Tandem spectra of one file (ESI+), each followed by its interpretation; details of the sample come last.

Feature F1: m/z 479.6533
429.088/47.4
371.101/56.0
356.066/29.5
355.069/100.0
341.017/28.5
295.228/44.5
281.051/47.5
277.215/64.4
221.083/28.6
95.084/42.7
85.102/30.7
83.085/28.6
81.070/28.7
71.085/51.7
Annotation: Small ions: 85.102 C6H13+, 81.070 C6H9+. Formula: undetermined. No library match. Eluted at 12.7 min.

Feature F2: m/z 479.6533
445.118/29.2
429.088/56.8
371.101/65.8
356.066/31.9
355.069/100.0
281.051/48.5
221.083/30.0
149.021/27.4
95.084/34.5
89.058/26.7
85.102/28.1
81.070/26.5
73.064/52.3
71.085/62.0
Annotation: Small ions: 85.102 C6H13+, 81.070 C6H9+. Formula: undetermined. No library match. Eluted at 12.6 min.

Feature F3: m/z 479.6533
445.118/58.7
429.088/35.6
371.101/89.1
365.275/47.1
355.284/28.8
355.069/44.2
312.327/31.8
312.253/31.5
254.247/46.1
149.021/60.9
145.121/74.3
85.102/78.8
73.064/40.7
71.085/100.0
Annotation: Small ions: 85.102 C6H13+. Formula: undetermined. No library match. Eluted at 12.6 min.

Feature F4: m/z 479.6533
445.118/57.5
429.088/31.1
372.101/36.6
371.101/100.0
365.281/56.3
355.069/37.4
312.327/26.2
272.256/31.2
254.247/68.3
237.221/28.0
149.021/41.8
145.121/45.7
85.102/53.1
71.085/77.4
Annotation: Small ions: 85.102 C6H13+. Formula: undetermined. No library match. Eluted at 12.7 min.

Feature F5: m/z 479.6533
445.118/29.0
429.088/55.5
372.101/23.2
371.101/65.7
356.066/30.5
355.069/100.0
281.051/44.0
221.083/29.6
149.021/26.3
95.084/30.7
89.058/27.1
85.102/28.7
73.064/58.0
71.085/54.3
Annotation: Small ions: 85.102 C6H13+. Formula: undetermined. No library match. Eluted at 12.6 min.

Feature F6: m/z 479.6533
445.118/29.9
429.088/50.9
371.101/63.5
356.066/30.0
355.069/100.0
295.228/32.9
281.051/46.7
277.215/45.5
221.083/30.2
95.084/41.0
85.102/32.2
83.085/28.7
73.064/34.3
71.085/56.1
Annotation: Small ions: 85.102 C6H13+. Formula: undetermined. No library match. Eluted at 12.6 min.

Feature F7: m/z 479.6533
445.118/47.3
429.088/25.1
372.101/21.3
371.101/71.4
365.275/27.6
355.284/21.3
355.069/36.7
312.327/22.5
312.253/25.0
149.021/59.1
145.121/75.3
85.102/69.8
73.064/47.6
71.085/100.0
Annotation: Small ions: 85.102 C6H13+. Formula: undetermined. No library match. Eluted at 12.6 min.

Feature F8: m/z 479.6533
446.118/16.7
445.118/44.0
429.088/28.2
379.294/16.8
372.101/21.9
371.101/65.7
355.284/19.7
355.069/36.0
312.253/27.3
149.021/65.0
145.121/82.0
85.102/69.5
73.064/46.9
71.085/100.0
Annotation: Small ions: 85.102 C6H13+. Formula: undetermined. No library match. Eluted at 12.6 min.

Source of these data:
Species named by the depositors: Water
Sample: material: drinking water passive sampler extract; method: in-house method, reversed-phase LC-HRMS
